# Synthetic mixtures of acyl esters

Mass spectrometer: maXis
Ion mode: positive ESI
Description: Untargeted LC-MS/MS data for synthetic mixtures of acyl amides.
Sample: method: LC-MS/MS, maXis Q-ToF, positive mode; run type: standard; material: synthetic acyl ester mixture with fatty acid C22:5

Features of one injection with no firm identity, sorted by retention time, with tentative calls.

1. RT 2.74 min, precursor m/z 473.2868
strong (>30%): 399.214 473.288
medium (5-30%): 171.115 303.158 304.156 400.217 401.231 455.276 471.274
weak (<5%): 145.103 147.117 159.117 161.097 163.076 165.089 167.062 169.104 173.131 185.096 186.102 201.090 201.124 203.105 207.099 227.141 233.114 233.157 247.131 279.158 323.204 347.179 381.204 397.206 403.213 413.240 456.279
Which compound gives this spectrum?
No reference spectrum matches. Formula: undetermined.

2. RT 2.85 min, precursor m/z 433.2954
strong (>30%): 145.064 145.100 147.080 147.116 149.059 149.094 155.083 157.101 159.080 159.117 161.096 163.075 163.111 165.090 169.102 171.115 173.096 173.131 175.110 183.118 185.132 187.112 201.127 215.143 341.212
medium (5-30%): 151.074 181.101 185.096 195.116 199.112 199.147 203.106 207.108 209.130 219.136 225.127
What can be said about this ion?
Best ion formula, uncertain: C26H41O5+. (p = 0.78).
Assigned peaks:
  145.064: C10H9O+
  147.080: C10H11O+
  149.059: C9H9O2+
  159.080: C11H11O+
  161.096: C11H13O+
  163.075: C10H11O2+
  163.111: C11H15O+
  165.090: C10H13O2+
  173.096: C12H13O+
  181.101: C14H13+
  185.096: C13H13O+
  187.112: C13H15O+
  195.116: C15H15+
  199.147: C15H19+
  201.127: C14H17O+
  203.106: C13H15O2+
  215.143: C15H19O+
  219.136: C14H19O2+
  225.127: C16H17O+

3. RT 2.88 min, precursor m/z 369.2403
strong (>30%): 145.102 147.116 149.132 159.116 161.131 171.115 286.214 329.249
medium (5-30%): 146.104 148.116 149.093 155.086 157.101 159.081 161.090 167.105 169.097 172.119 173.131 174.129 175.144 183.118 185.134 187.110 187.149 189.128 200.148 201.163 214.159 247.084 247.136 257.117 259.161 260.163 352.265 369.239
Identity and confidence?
Best ion formula, uncertain: C22H34NaO3+.

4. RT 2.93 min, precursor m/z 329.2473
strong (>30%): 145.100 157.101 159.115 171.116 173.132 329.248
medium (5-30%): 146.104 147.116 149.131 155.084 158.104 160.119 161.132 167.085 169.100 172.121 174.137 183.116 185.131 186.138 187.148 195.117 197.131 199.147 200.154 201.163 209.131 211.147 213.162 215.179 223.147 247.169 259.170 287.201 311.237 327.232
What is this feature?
Likely the lipid FA 22:6 (C22H32O2, [M+H]+). (p = 0.80).
Assigned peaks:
  167.085: C13H11+ (C9H22O2 lost)
  183.116: C14H15+ (C8H18O2 lost)
  187.148: C14H19+ (C8H14O2 lost)
  197.131: C15H17+ (C7H16O2 lost)
  199.147: C15H19+ (C7H14O2 lost)
  201.163: C15H21+ (C7H12O2 lost)
  211.147: C16H19+ (C6H14O2 lost)
  213.162: C16H21+ (C6H12O2 lost)
  215.179: C16H23+ (C6H10O2 lost)
  247.169: C16H23O2+ (C6H10 lost)
  311.237: C22H31O+ (H2O lost)
  329.248: C22H33O2+ precursor

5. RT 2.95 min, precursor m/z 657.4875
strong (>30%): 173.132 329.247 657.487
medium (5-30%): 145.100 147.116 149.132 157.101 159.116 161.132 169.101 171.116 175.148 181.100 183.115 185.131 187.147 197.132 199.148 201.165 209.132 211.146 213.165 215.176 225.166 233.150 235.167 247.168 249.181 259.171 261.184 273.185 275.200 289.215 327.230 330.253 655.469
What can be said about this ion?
Best ion formula, uncertain: C44H65O4+. (p = 0.86).
Assigned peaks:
  149.132: C11H17+
  175.148: C13H19+
  181.100: C14H13+
  187.147: C14H19+
  197.132: C15H17+
  199.148: C15H19+
  209.132: C16H17+
  211.146: C16H19+
  235.167: C15H23O2+
  247.168: C16H23O2+
  261.184: C17H25O2+
  273.185: C18H25O2+
  275.200: C18H27O2+
  289.215: C19H29O2+
  327.230: C22H31O2+
  329.247: C22H33O2+
  657.487: C44H65O4+ precursor

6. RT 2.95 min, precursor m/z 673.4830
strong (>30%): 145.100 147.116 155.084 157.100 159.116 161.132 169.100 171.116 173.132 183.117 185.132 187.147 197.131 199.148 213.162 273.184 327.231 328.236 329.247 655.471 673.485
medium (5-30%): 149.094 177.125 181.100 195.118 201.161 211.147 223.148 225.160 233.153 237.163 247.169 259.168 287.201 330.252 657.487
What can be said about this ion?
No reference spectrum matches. Formula: undetermined. Losses from the precursor: H2O to 655.471.

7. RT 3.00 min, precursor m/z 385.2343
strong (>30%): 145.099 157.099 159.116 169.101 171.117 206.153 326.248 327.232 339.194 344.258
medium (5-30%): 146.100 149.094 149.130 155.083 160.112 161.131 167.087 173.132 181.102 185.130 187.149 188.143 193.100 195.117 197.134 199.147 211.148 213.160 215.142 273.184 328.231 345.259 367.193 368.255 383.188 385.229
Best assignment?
Best ion formula, uncertain: C22H34NaO4+. This scan alone may not settle the call.

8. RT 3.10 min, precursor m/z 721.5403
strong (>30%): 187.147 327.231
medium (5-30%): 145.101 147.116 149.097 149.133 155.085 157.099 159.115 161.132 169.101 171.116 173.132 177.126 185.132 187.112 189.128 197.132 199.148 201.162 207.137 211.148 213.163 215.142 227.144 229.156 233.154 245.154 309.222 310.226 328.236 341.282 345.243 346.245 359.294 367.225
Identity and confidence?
Best ion formula, uncertain: C46H73O6+. (p = 0.63).
Assigned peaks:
  149.133: C11H17+
  155.085: C12H11+
  187.112: C13H15O+
  187.147: C14H19+
  189.128: C13H17O+
  197.132: C15H17+
  199.148: C15H19+
  201.162: C15H21+
  207.137: C13H19O2+
  211.148: C16H19+
  213.163: C16H21+
  215.142: C15H19O+
  233.154: C15H21O2+
  327.231: C22H31O2+
  341.282: C24H37O+
  359.294: C24H39O2+
  367.225: C24H31O3+
